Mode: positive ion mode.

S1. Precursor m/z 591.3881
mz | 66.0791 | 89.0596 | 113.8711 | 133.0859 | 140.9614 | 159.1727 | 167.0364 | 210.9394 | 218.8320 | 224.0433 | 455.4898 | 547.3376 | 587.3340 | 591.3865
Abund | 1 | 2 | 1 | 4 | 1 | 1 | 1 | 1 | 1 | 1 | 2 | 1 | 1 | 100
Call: Tentative composition C34H55O8+. RT 16.3 min.

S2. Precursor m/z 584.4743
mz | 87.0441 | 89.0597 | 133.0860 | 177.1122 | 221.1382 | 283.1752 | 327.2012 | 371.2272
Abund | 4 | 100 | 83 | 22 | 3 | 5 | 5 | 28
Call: Tentatively CCCCCCCCCCCCCCOCCOCCOCCOCCOCCOCCOCCOCCO or a related isomer (C30H62O9, [M+NH4]+). Class: Organooxygen compounds. Confidence 0.62. RT 16.3 min.
Ranked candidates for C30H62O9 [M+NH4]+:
CCCCCCCCCCCCCCOCCOCCOCCOCCOCCOCCOCCOCCO: 0.62
something else: 0.38
Fragment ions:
371.2272: C16H35O9+
327.2012: C14H31O8+
283.1752: C12H27O7+
177.1122: C8H17O4+
133.0860: C6H13O3+
89.0597: C4H9O2+
87.0441: C4H7O2+

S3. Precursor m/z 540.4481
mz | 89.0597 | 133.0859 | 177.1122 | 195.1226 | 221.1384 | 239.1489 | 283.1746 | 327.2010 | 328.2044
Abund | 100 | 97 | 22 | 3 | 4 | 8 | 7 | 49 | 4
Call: Tentatively CCCCCCCCCCCCCCOCCOCCOCCOCCOCCOCCOCCO or a related isomer (C28H58O8, [M+NH4]+). Class: Organooxygen compounds. Confidence 0.60. RT 16.4 min.
Ranked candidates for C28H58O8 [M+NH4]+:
CCCCCCCCCCCCCCOCCOCCOCCOCCOCCOCCOCCO: 0.60
something else: 0.40
Fragment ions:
327.2010: C14H31O8+
283.1746: C12H27O7+
239.1489: C10H23O6+

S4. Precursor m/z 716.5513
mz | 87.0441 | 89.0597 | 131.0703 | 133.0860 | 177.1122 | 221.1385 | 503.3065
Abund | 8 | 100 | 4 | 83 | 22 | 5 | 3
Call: C36H78NO12+; most likely C36H74O12 as [M+NH4]+. No structure assigned. Class: Organooxygen compounds. Confidence 0.77. RT 16.4 min.
Ranked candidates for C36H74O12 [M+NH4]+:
CCCCCCCCCCCCCCOCCOCCOCCOCCOCCOCCOCCOCCOCCOCCOCCO: 0.46
something else: 0.54
Fragment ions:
221.1385: C10H21O5+
177.1122: C8H17O4+
133.0860: C6H13O3+
131.0703: C6H11O3+
89.0597: C4H9O2+
87.0441: C4H7O2+

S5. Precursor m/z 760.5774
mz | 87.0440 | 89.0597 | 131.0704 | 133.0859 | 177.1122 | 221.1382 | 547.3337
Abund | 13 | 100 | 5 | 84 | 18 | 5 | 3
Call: Tentatively CCCCCCCCCCCCCCOCCOCCOCCOCCOCCOCCOCCOCCOCCOCCOCCOCCO or a related isomer (C38H78O13, [M+NH4]+). Class: Organooxygen compounds. Confidence 0.65. RT 16.4 min.
Ranked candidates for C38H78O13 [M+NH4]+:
CCCCCCCCCCCCCCOCCOCCOCCOCCOCCOCCOCCOCCOCCOCCOCCOCCO: 0.65
something else: 0.35
Fragment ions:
221.1382: C10H21O5+
177.1122: C8H17O4+
133.0859: C6H13O3+
131.0704: C6H11O3+
89.0597: C4H9O2+
87.0440: C4H7O2+

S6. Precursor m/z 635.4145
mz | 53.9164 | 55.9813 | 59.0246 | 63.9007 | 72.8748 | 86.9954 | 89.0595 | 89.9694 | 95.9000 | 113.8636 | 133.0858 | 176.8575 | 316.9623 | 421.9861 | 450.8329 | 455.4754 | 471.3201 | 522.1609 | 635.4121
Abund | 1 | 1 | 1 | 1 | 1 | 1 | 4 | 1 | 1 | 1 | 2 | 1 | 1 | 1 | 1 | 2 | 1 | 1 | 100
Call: Small ions: 133.0858 C6H13O3+, 89.0595 C4H9O2+. Commonly read as 133.0858 (polyethylene glycol unit), 89.0595 (polyethylene glycol unit), though other structures fit. No formula scored well. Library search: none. RT 16.4 min.

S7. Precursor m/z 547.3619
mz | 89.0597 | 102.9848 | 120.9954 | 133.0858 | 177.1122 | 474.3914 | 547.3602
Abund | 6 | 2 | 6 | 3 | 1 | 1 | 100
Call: Small ions: 133.0858 C6H13O3+, 89.0597 C4H9O2+. Commonly read as 133.0858 (polyethylene glycol unit), 89.0597 (polyethylene glycol unit), though other structures fit. No formula scored well. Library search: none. RT 16.4 min.

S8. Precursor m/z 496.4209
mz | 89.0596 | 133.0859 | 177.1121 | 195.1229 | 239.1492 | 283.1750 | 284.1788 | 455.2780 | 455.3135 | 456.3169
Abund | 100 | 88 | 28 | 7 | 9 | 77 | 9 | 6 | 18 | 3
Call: C26H58NO7+; most likely C26H54O7 as [M+NH4]+. No structure assigned. Class: Organooxygen compounds. Confidence 0.90. RT 16.5 min.
Ranked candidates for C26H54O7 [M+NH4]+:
3,6,9,12,15,18-Hexaoxadotriacontan-1-ol, CCCCCCCCCCCCCCOCCOCCOCCOCCOCCOCCO: 0.30
CCCCCCCCCCCCC(C)OCCOCCOCCOCCOCCOCCO (in silico): 0.07
something else: 0.63
Fragment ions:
283.1750: C12H27O7+
239.1492: C10H23O6+
195.1229: C8H19O5+

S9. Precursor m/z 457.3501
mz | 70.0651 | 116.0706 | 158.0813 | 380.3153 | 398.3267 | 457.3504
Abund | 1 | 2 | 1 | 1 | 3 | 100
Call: Small ions: 158.0813 C7H12NO3+, 116.0706 C5H10NO2+, 70.0651 C4H8N+. Commonly read as 70.0651 (proline immonium), though other structures fit. No formula scored well. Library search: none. RT 16.6 min.

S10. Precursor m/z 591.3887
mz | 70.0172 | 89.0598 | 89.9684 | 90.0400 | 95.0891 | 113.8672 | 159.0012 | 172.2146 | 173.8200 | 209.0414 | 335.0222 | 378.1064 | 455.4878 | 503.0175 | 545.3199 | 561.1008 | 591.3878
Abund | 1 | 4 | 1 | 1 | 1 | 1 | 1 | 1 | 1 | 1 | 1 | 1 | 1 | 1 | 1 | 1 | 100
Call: Tentative composition C34H55O8+. A better scan would help confirm this. RT 16.7 min.

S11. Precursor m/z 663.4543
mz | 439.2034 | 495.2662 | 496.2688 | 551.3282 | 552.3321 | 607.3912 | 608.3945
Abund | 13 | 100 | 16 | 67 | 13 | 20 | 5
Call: [M+H]+ of C42H63O4P, probably Tris(2,4-di-tert-butylphenyl)phosphate, CC(C)(C)c1ccc(OP(=O)(Oc2ccc(C(C)(C)C)cc2C(C)(C)C)Oc2ccc(C(C)(C)C)cc2C(C)(C)C)c(C(C)(C)C)c1. Class: Organic phosphoric acids and derivatives. Confidence 0.83. RT 16.7 min.
Ranked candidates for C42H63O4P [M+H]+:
Tris(2,4-di-tert-butylphenyl)phosphate, CC(C)(C)c1ccc(OP(=O)(Oc2ccc(C(C)(C)C)cc2C(C)(C)C)Oc2ccc(C(C)(C)C)cc2C(C)(C)C)c(C(C)(C)C)c1: 0.83
something else: 0.17
Fragment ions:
607.3912: C38H56O4P+ loss of C4H8
551.3282: C34H48O4P+
495.2662: C30H40O4P+
439.2034: C26H32O4P+

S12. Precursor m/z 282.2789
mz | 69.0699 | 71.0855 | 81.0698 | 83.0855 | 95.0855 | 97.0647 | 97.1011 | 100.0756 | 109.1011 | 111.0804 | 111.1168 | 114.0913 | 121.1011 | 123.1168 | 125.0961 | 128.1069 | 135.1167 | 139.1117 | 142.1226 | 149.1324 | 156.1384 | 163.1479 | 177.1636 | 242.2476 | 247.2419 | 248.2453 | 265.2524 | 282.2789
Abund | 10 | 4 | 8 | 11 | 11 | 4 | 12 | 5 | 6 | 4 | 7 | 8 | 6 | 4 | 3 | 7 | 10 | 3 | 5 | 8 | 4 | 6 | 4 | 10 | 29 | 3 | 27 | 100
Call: Tentatively the lipid FA 18:1 amide (C18H35NO, [M+H]+). Confidence 0.51. RT 16.7 min.
Fragment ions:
282.2789: precursor
265.2524: C18H33O+ loss of NH3
247.2419: C18H31+ loss of H2O + NH3
242.2476: C15H32NO+ loss of C3H4
156.1384: C9H18NO+
149.1324: C11H17+
142.1226: C8H16NO+
139.1117: C9H15O+
135.1167: C10H15+
128.1069: C7H14NO+
125.0961: C8H13O+
123.1168: C9H15+
121.1011: C9H13+
114.0913: C6H12NO+
111.1168: C8H15+
111.0804: C7H11O+
109.1011: C8H13+
100.0756: C5H10NO+
97.1011: C7H13+
97.0647: C6H9O+
95.0855: C7H11+
83.0855: C6H11+
81.0698: C6H9+
71.0855: C5H11+
69.0699: C5H9+

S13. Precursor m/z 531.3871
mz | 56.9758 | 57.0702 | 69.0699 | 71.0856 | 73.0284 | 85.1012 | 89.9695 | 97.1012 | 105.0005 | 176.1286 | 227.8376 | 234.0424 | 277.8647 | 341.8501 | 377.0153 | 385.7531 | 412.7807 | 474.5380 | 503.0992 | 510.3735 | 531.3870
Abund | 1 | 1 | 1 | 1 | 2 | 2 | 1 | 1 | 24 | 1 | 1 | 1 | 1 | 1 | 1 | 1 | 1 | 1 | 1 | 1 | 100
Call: Small ions: 85.1012 C6H13+, 73.0284 C3H5O2+, 71.0856 C5H11+, 57.0702 C4H9+. No formula scored well. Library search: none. RT 16.8 min.

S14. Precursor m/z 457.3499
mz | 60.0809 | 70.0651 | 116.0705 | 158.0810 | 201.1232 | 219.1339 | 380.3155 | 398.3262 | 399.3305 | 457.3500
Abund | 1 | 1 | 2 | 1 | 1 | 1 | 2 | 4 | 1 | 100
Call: Small ions: 158.0810 C7H12NO3+, 116.0705 C5H10NO2+, 70.0651 C4H8N+, 60.0809 C3H10N+. No formula scored well. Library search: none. RT 16.9 min.

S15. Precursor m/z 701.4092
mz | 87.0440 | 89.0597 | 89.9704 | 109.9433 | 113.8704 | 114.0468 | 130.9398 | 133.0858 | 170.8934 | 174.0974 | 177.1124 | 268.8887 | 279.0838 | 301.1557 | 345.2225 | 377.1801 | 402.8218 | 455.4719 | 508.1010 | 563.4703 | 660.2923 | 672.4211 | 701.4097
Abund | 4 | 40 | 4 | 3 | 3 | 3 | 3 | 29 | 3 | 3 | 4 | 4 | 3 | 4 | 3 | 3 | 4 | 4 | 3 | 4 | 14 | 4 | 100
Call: Tentative composition C42H63KO4P+. This ion alone may not settle the call. RT 17.0 min.

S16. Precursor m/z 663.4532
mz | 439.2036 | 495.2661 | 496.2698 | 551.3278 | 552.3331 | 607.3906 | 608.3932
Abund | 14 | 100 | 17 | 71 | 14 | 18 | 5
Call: [M+H]+ of C42H63O4P, probably Tris(2,4-di-tert-butylphenyl)phosphate, CC(C)(C)c1ccc(OP(=O)(Oc2ccc(C(C)(C)C)cc2C(C)(C)C)Oc2ccc(C(C)(C)C)cc2C(C)(C)C)c(C(C)(C)C)c1. Class: Organic phosphoric acids and derivatives. Confidence 0.83. RT 17.0 min.
Ranked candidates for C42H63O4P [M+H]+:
Tris(2,4-di-tert-butylphenyl)phosphate, CC(C)(C)c1ccc(OP(=O)(Oc2ccc(C(C)(C)C)cc2C(C)(C)C)Oc2ccc(C(C)(C)C)cc2C(C)(C)C)c(C(C)(C)C)c1: 0.83
something else: 0.17
Fragment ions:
607.3906: C38H56O4P+ loss of C4H8
551.3278: C34H48O4P+
495.2661: C30H40O4P+
439.2036: C26H32O4P+

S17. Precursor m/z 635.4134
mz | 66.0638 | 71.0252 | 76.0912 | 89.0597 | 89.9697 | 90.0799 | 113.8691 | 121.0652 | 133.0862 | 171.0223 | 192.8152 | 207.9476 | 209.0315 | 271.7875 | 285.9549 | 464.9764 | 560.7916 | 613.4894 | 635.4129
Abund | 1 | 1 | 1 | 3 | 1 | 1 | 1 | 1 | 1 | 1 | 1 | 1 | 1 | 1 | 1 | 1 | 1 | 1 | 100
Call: Small ions: 133.0862 C6H13O3+, 121.0652 C8H9O+, 89.0597 C4H9O2+. Commonly read as 133.0862 (polyethylene glycol unit), 89.0597 (polyethylene glycol unit), though other structures fit. No formula scored well. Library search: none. RT 17.1 min.

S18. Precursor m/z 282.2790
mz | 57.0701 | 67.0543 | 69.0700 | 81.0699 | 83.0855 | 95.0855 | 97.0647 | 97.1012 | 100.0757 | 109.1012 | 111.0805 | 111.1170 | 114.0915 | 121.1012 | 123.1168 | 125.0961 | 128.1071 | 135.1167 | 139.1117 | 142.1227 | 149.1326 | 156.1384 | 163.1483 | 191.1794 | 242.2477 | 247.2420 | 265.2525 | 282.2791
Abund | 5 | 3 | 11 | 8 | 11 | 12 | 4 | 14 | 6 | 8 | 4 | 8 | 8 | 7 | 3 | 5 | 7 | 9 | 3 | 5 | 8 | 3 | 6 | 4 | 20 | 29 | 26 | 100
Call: Tentatively the lipid FA 18:1 amide (C18H35NO, [M+H]+). Confidence 0.50. RT 17.1 min.
Fragment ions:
282.2791: precursor
265.2525: C18H33O+ loss of NH3
247.2420: C18H31+ loss of H2O + NH3
242.2477: C15H32NO+ loss of C3H4
156.1384: C9H18NO+
149.1326: C11H17+
142.1227: C8H16NO+
139.1117: C9H15O+
135.1167: C10H15+
128.1071: C7H14NO+
125.0961: C8H13O+
123.1168: C9H15+
121.1012: C9H13+
114.0915: C6H12NO+
111.1170: C8H15+
111.0805: C7H11O+
109.1012: C8H13+
100.0757: C5H10NO+
97.1012: C7H13+
97.0647: C6H9O+
95.0855: C7H11+
83.0855: C6H11+
81.0699: C6H9+
69.0700: C5H9+
67.0543: C5H7+
57.0701: C4H9+

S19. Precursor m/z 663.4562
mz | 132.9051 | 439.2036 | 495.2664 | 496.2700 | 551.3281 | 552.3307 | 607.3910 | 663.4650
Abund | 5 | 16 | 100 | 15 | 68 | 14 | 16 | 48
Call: [M+H]+ of C42H63O4P, probably Tris(2,4-di-tert-butylphenyl)phosphate, CC(C)(C)c1ccc(OP(=O)(Oc2ccc(C(C)(C)C)cc2C(C)(C)C)Oc2ccc(C(C)(C)C)cc2C(C)(C)C)c(C(C)(C)C)c1. Class: Organic phosphoric acids and derivatives. Confidence 0.81. RT 17.4 min.
Ranked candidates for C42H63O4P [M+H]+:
Tris(2,4-di-tert-butylphenyl)phosphate, CC(C)(C)c1ccc(OP(=O)(Oc2ccc(C(C)(C)C)cc2C(C)(C)C)Oc2ccc(C(C)(C)C)cc2C(C)(C)C)c(C(C)(C)C)c1: 0.81
something else: 0.19
Fragment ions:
607.3910: C38H56O4P+ loss of C4H8
551.3281: C34H48O4P+
495.2664: C30H40O4P+
439.2036: C26H32O4P+

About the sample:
Source: Micromonospora chokoriensis
Mass spectrometer: Q Exactive
Preparation in this study: Bligh and Dyer liquid-liquid extraction of agar-grown cultures; dried lower layer reconstituted in methanol; LC-MS/MS on Q Exactive.
Medium: A1 agar
Extract: Bligh and Dyer extraction, lower layer, methanol reconstituted
Method: Q Exactive
Data set: Micromonospora DesFerrioxamines
Repository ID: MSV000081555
